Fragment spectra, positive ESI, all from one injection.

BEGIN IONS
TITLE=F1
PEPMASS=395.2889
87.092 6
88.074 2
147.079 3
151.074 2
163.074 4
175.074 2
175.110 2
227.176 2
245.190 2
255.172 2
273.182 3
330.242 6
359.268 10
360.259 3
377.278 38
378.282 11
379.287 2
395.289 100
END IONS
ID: Likely formula C22H38N2O4 ([M+H]+, ion C22H39N2O4+). This scan alone may not settle the call. Estimated probability 0.74. Eluted at 4.9 min.
Fragment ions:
  395.289 = C22H39N2O4+ precursor
  377.278 = C22H37N2O3+ (loss of H2O)
  359.268 = C22H35N2O2+ (loss of 2 H2O)
  330.242 = C21H32NO2+ (loss of CH7NO2)
  245.190 = C17H25O+
  175.110 = C12H15O+
  175.074 = C11H11O2+
  163.074 = C10H11O2+
  151.074 = C9H11O2+
  147.079 = C10H11O+
  88.074 = C4H10NO+
  87.092 = C4H11N2+

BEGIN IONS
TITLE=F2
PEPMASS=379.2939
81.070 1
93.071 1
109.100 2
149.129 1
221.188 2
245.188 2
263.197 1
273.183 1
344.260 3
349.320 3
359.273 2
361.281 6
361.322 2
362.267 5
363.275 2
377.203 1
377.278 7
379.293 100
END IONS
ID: Tentative composition C22H39N2O3+. Estimated probability 0.83. Eluted at 5.0 min.
Fragment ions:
  379.293 = C22H39N2O3+ precursor
  362.267 = C22H36NO3+ (loss of NH3)
  361.281 = C22H37N2O2+ (loss of H2O)
  263.197 = C17H27O2+
  245.188 = C17H25O+
  221.188 = C15H25O+
  149.129 = C6H17N2O2+
  109.100 = C8H13+
  93.071 = C7H9+
  81.070 = C6H9+

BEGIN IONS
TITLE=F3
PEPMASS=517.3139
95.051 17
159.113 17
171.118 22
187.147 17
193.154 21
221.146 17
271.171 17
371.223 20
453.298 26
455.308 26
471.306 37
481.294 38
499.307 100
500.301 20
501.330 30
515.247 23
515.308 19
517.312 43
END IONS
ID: Precursor loses 2 H2O to 481.294, CH2O2 to 471.306, CH2O2 + H2O to 453.298. No formula scored well. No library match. Eluted at 5.0 min.

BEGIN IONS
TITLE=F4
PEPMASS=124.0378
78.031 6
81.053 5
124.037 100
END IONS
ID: Composition C6H6NO2+; not identified further. This scan alone may not settle the call. Eluted at 5.0 min.

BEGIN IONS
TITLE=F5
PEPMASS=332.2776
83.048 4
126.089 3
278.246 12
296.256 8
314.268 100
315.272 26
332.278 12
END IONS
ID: Tentative composition C18H38NO4+. This scan alone may not settle the call. Estimated probability 0.80. Eluted at 5.1 min.
Fragment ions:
  332.278 = C18H38NO4+ precursor
  314.268 = C18H36NO3+ (loss of H2O)
  296.256 = C18H34NO2+ (loss of 2 H2O)
  278.246 = C18H32NO+ (loss of 3 H2O)

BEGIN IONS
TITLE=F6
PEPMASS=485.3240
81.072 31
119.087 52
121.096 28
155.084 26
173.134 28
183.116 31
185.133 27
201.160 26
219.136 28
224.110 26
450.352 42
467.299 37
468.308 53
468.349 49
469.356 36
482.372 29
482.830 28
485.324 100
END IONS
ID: Composition C30H45O5+; not identified further. This scan alone may not settle the call. Some main peaks are unassigned, so the spectrum may be mixed. Eluted at 5.1 min.

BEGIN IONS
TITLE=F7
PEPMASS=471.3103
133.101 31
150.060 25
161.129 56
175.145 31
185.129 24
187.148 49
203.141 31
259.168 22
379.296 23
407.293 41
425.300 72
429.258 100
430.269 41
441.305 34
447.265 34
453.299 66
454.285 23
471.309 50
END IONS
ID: Tentative composition C29H43O5+. Estimated probability 0.82. Eluted at 5.2 min.
Fragment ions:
  471.309 = C29H43O5+ precursor
  453.299 = C29H41O4+ (loss of H2O)
  429.258 = C26H37O5+ (loss of C3H6)
  425.300 = C28H41O3+ (loss of CH2O2)
  407.293 = C28H39O2+ (loss of CH2O2 + H2O)
  379.296 = C27H39O+ (loss of C2H4O4)
  259.168 = C17H23O2+
  203.141 = C14H19O+
  187.148 = C14H19+
  175.145 = C13H19+
  133.101 = C10H13+

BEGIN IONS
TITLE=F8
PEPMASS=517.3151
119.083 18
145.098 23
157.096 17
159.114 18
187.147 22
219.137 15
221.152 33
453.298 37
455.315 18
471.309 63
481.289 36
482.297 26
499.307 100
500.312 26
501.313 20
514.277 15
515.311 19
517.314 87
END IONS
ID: Tentative composition C30H45O7+. Estimated probability 0.55. Eluted at 5.0 min.
Fragment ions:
  499.307 = C30H43O6+ (loss of H2O)
  481.289 = C30H41O5+ (loss of 2 H2O)
  471.309 = C29H43O5+ (loss of CH2O2)
  455.315 = C29H43O4+ (loss of CH2O3)
  453.298 = C29H41O4+ (loss of CH2O2 + H2O)
  221.152 = C14H21O2+
  219.137 = C14H19O2+
  187.147 = C14H19+
  119.083 = C9H11+

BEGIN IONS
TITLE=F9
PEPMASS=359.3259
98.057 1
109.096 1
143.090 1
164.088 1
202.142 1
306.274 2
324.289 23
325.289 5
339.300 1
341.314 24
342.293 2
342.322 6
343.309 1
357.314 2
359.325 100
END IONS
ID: Likely formula C20H42N2O3 ([M+H]+, ion C20H43N2O3+). Estimated probability 0.84. Eluted at 5.2 min.
Fragment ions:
  359.325 = C20H43N2O3+ precursor
  341.314 = C20H41N2O2+ (loss of H2O)
  324.289 = C20H38NO2+ (loss of H2O + NH3)
  306.274 = C20H36NO+ (loss of 2 H2O + NH3)
  202.142 = C10H20NO3+
Candidates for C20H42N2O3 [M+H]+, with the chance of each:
  NCCCCNC(=O)CCCCCCCCC(O)CCCCCCO (in silico): 0.08
  NCCCCNC(=O)CCCCCCCC(O)CCCCCCCO (in silico): 0.07
  none of these: 0.85

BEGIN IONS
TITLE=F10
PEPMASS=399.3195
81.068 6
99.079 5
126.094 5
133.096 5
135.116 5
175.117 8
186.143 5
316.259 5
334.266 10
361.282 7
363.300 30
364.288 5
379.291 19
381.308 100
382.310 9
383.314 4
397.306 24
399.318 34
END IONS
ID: Tentative composition C27H43O2+. This scan alone may not settle the call. Eluted at 5.1 min.

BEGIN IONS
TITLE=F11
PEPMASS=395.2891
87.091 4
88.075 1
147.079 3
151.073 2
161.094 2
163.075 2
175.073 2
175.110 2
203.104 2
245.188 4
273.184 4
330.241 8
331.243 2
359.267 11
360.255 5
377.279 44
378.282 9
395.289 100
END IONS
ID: Likely formula C22H38N2O4 ([M+H]+, ion C22H39N2O4+). This scan alone may not settle the call. Estimated probability 0.71. Eluted at 5.0 min.
Fragment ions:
  395.289 = C22H39N2O4+ precursor
  377.279 = C22H37N2O3+ (loss of H2O)
  359.267 = C22H35N2O2+ (loss of 2 H2O)
  330.241 = C21H32NO2+ (loss of CH7NO2)
  245.188 = C17H25O+
  175.073 = C11H11O2+
  163.075 = C10H11O2+
  161.094 = C11H13O+
  147.079 = C10H11O+
  87.091 = C4H11N2+

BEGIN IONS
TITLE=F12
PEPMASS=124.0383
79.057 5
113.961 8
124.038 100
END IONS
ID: Composition C6H6NO2+; not identified further. This scan alone may not settle the call. Eluted at 5.0 min.

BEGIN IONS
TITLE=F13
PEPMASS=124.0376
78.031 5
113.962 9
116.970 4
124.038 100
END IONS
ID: Composition C6H6NO2+; not identified further. This scan alone may not settle the call. Eluted at 4.9 min.

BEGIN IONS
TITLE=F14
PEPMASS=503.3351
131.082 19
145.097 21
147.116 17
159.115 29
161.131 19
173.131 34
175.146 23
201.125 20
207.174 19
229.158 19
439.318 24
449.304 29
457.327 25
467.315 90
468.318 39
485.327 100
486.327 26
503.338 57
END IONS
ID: Likely formula C30H46O6 ([M+H]+, ion C30H47O6+). Estimated probability 0.73. Eluted at 5.2 min.
Fragment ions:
  503.338 = C30H47O6+ precursor
  485.327 = C30H45O5+ (loss of H2O)
  467.315 = C30H43O4+ (loss of 2 H2O)
  457.327 = C29H45O4+ (loss of CH2O2)
  449.304 = C30H41O3+ (loss of 3 H2O)
  439.318 = C29H43O3+ (loss of CH2O2 + H2O)
  229.158 = C16H21O+
  207.174 = C14H23O+
  201.125 = C14H17O+
  175.146 = C13H19+
  173.131 = C13H17+
  161.131 = C12H17+
  159.115 = C12H15+
  147.116 = C11H15+

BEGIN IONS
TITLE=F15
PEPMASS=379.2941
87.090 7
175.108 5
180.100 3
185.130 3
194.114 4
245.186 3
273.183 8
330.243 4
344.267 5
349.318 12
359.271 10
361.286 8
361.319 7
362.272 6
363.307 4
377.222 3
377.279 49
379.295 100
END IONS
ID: Tentative composition C22H39N2O3+. This scan alone may not settle the call. Eluted at 5.0 min.

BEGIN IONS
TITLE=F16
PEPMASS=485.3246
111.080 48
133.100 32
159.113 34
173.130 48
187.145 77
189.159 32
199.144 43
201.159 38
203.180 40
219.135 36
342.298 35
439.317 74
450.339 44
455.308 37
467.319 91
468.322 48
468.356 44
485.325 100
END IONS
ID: Composition C30H45O5+; not identified further. Eluted at 5.1 min.

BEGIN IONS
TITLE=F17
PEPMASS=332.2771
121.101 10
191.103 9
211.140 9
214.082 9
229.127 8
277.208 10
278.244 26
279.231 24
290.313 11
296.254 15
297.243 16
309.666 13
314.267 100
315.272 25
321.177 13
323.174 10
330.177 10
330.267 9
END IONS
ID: Tentative composition C18H38NO4+. Estimated probability 0.82. Eluted at 5.1 min.
Fragment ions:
  314.267 = C18H36NO3+ (loss of H2O)
  297.243 = C18H33O3+ (loss of H2O + NH3)
  296.254 = C18H34NO2+ (loss of 2 H2O)
  279.231 = C18H31O2+ (loss of 2 H2O + NH3)
  278.244 = C18H32NO+ (loss of 3 H2O)
  121.101 = C9H13+

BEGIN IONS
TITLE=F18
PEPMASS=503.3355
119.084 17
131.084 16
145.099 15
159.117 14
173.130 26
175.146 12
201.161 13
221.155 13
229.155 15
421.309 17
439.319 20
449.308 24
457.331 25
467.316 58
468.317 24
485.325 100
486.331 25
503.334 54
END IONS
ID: Likely formula C30H46O6 ([M+H]+, ion C30H47O6+). Class: Prenol lipids. Estimated probability 0.88. Eluted at 5.2 min.
Fragment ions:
  503.334 = C30H47O6+ precursor
  485.325 = C30H45O5+ (loss of H2O)
  467.316 = C30H43O4+ (loss of 2 H2O)
  457.331 = C29H45O4+ (loss of CH2O2)
  439.319 = C29H43O3+ (loss of CH2O2 + H2O)
  421.309 = C29H41O2+ (loss of CH6O4)
  229.155 = C16H21O+
  201.161 = C15H21+
  175.146 = C13H19+
  173.130 = C13H17+
  159.117 = C12H15+
  145.099 = C11H13+
  131.084 = C10H11+
  119.084 = C9H11+

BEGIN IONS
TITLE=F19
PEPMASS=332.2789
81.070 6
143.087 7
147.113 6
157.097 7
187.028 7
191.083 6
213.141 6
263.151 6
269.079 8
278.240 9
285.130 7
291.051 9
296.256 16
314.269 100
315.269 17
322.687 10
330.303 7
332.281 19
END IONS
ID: Tentative composition C18H38NO4+. Estimated probability 0.83. Eluted at 4.9 min.
Fragment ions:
  314.269 = C18H36NO3+ (loss of H2O)
  296.256 = C18H34NO2+ (loss of 2 H2O)
  81.070 = C6H9+
Candidates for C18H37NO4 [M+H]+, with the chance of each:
  1-dodecyl-2-(hydroxymethyl)piperidine-3,4,5-triol, CCCCCCCCCCCCN1CC(O)C(O)C(O)C1CO: 0.07
  batzellaside A, CCCCCCCCCCC(O)CC1CC(O)C(O)C(CO)N1: 0.03
  none of these: 0.90

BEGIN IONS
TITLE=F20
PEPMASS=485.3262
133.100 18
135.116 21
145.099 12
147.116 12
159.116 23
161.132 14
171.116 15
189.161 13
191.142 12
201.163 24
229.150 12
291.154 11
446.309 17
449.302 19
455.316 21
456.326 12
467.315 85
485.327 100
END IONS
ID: Tentative composition C30H45O5+. Estimated probability 0.54. Eluted at 5.2 min.
Fragment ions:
  485.327 = C30H45O5+ precursor
  467.315 = C30H43O4+ (loss of H2O)
  455.316 = C29H43O4+ (loss of CH2O)
  449.302 = C30H41O3+ (loss of 2 H2O)
  291.154 = C17H23O4+
  201.163 = C15H21+
  191.142 = C13H19O+
  189.161 = C14H21+
  171.116 = C13H15+
  161.132 = C12H17+
  159.116 = C12H15+
  147.116 = C11H15+
  145.099 = C11H13+
  135.116 = C10H15+
  133.100 = C10H13+
Candidates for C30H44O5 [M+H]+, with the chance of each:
  CC(C)C1=CC(=O)C(C)(C2C(O)CC3(C)C4CC=C5C(CCC(O)C5(C)C)C4(C)C(=O)CC23C)O1: 0.10
  none of these: 0.90

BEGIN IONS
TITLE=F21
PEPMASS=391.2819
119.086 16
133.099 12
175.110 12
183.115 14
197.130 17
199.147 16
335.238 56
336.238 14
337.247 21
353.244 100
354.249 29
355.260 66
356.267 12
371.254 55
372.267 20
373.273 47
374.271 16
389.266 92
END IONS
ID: Composition C24H39O4+; not identified further. Eluted at 5.2 min.

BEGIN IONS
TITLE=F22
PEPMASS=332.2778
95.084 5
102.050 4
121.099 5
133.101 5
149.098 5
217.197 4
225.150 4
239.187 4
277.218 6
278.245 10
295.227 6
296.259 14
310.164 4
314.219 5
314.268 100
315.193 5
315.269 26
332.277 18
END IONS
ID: Likely formula C18H37NO4 ([M+H]+, ion C18H38NO4+). Estimated probability 0.80. Eluted at 5.1 min.
Fragment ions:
  332.277 = C18H38NO4+ precursor
  314.268 = C18H36NO3+ (loss of H2O)
  278.245 = C18H32NO+ (loss of 3 H2O)
  133.101 = C10H13+
  121.099 = C9H13+
  95.084 = C7H11+

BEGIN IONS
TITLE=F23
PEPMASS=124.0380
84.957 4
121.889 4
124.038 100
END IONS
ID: Composition C6H6NO2+; not identified further. This scan alone may not settle the call. Eluted at 4.9 min.

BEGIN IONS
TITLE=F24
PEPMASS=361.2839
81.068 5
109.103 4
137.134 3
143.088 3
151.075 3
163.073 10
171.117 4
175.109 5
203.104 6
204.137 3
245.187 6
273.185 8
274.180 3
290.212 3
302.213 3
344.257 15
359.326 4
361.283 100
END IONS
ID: Tentative composition C22H37N2O2+. This spectrum alone may not be enough to confirm it. Estimated probability 0.58. Eluted at 5.1 min.
Fragment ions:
  361.283 = C22H37N2O2+ precursor
  344.257 = C22H34NO2+ (loss of NH3)
  290.212 = C18H28NO2+ (loss of C4H9N)
  274.180 = C17H24NO2+ (loss of C5H13N)
  273.185 = C18H25O2+ (loss of C4H12N2)
  245.187 = C17H25O+
  204.137 = C13H18NO+
  203.104 = C13H15O2+
  175.109 = C12H15O+
  171.117 = C13H15+
  163.073 = C10H11O2+
  151.075 = C9H11O2+
  81.068 = C6H9+

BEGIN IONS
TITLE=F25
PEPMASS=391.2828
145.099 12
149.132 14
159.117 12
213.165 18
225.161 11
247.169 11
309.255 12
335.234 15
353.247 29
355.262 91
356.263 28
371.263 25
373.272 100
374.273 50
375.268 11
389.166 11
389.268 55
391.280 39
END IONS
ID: Composition C24H39O4+; not identified further. Eluted at 4.9 min.

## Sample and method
Source: Mus musculus
Instrument: maXis
Preparation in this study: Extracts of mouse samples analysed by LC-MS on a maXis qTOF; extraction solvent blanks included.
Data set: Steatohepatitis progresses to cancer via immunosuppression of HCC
